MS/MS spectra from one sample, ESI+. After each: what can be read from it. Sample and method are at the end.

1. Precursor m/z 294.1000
133.0312 | 999 [C5H9O2S+]
276.0907 | 668 [C11H18NO5S+ loss of H2O]
88.0388 | 419 [C3H6NO2+]
150.0583 | 372 [C5H12NO2S+]
143.0569 | 348
248.0909 | 341
127.0395 | 320 [C6H7O3+]
56.0496 | 316 [C3H6N+]
164.0703 | 311 [C9H10NO2+]
162.0591 | 295 [C6H12NO2S+]
104.0505 | 263
202.0691 | 263
68.0490 | 257 [C4H6N+]
69.0340 | 233 [C4H5O+]
258.1328 | 232
182.0811 | 227 [C9H12NO3+]
149.0212 | 225
154.0477 | 222
60.0451 | 220 [C2H6NO+]
81.0322 | 214
230.1357 | 213
57.0341 | 206 [C3H5O+]
166.0470 | 198
276.1418 | 196
112.0779 | 190
161.0690 | 179
146.0613 | 171
100.1111 | 154 [C6H14N+]
-> Likely formula C11H19NO6S ([M+H]+, ion C11H20NO6S+). Likely class: Carboxylic acids and derivatives. Confidence 0.81. tR 28.9 min.
Ranked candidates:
6% CSCCC(NC1(CO)OC(CO)C(O)C1O)C(=O)O as [M+H-H2O]+
5% CSCCC(NC(=O)CCC(O)CC(=O)O)C(=O)O as [M+H]+ (in silico)
89% not listed

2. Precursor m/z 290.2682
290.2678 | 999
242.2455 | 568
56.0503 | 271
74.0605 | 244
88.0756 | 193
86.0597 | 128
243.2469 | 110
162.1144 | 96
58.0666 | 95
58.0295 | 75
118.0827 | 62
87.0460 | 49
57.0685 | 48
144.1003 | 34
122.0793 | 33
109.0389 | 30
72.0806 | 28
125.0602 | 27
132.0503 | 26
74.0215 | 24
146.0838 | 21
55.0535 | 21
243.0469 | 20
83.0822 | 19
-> Tentative composition C16H36NO3+. This scan alone may not settle the call. tR 29.0 min.

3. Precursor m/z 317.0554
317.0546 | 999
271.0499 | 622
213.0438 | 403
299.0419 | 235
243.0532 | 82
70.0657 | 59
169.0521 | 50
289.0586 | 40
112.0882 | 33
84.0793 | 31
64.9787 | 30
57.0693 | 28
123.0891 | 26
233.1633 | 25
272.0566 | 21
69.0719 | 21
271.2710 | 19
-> Neutral losses: CH2O2 to 271.0499. Low-mass fragments fit 70.0657 C4H8N+. tR 29.0 min.

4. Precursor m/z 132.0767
44.0502 | 999 [C2H6N+ loss of C2H4N2O2]
62.9290 | 437
90.0545 | 415 [C3H8NO2+ loss of CH2N2]
43.0295 | 210
68.0495 | 140
103.9535 | 42
114.0686 | 41
100.1120 | 32
-> [M+H]+ of C4H9N3O2, probably Creatine, CN(CC(=O)O)C(=N)N. Likely class: Carboxylic acids and derivatives. Confidence 0.88. tR 29.2 min.
Ranked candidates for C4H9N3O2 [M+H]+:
88% Creatine, CN(CC(=O)O)C(=N)N
12% not listed

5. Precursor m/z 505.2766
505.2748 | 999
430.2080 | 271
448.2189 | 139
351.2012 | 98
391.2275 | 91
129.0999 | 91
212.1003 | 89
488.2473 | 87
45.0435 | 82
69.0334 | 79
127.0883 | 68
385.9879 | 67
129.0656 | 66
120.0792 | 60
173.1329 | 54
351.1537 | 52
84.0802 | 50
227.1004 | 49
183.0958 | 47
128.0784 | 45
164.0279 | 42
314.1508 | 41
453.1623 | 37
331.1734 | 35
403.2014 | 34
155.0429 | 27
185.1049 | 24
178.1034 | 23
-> Low-mass fragments fit 173.1329 C13H17+, 129.0656 C5H9N2O2+, 84.0802 C5H10N+. Candidate ion formulas, none certain: C24H37N6O6+ (score 0.10, explains 77%). tR 29.5 min.

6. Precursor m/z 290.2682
290.2676 | 999 [precursor]
242.2451 | 524
57.0700 | 193 [C4H9+]
86.0608 | 128 [C4H8NO+]
74.0599 | 123 [C3H8NO+]
122.0807 | 117 [C4H12NO3+]
139.0031 | 108
43.0182 | 105 [C2H3O+]
272.2564 | 99 [C16H34NO2+ loss of H2O]
43.0543 | 77 [C3H7+]
212.1022 | 75
118.0847 | 72
132.0554 | 65
56.0489 | 60 [C3H6N+]
243.2429 | 41
233.0799 | 36
263.1243 | 36
232.0868 | 33
83.0850 | 22 [C6H11+]
229.1867 | 17
-> Likely formula C16H35NO3 ([M+H]+, ion C16H36NO3+). This scan alone may not settle the call. Confidence 0.80. tR 29.6 min.

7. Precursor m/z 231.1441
84.0806 | 999 [C5H10N+]
129.1006 | 440
231.1435 | 362 [precursor]
86.0974 | 331 [C5H12N+]
127.0856 | 305 [C6H11N2O+]
109.0758 | 239 [C6H9N2+]
144.1077 | 236
125.0893 | 194
126.1012 | 181
72.0451 | 179 [C3H6NO+]
169.0919 | 166
70.0651 | 156 [C4H8N+]
71.0842 | 153
133.0997 | 128
60.0436 | 121 [C2H6NO+]
108.0638 | 103
212.0108 | 99
172.1033 | 88
130.0840 | 78
62.0589 | 72
189.1080 | 68
128.0686 | 58
100.0836 | 50
81.0311 | 35
-> Likely formula C9H18N4O3 ([M+H]+, ion C9H19N4O3+). Likely class: Carboxylic acids and derivatives. This scan alone may not settle the call. Confidence 0.84. tR 29.6 min.
Ranked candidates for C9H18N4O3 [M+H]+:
42% 2-acetamido-6-(diaminomethylideneamino)hexanoic acid, CC(=O)NC(CCCCN=C(N)N)C(=O)O
58% not listed

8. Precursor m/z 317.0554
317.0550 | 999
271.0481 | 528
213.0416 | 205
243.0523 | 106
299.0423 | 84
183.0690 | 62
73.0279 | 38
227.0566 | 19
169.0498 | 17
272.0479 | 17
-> Low-mass fragments fit 73.0279 C3H5O2+. Candidate ion formulas, none certain: C15H10FN2O5+ (score 0.68, explains 84%); C10H13N4O6S+ (score 0.13, explains 90%). The first would be C15H9FN2O5 as [M+H]+. tR 29.7 min.

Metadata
Sample origin: Homo sapiens
MS platform: 6545 Q-TOF LC/MS
Dose: 20 uL injection
Dataset: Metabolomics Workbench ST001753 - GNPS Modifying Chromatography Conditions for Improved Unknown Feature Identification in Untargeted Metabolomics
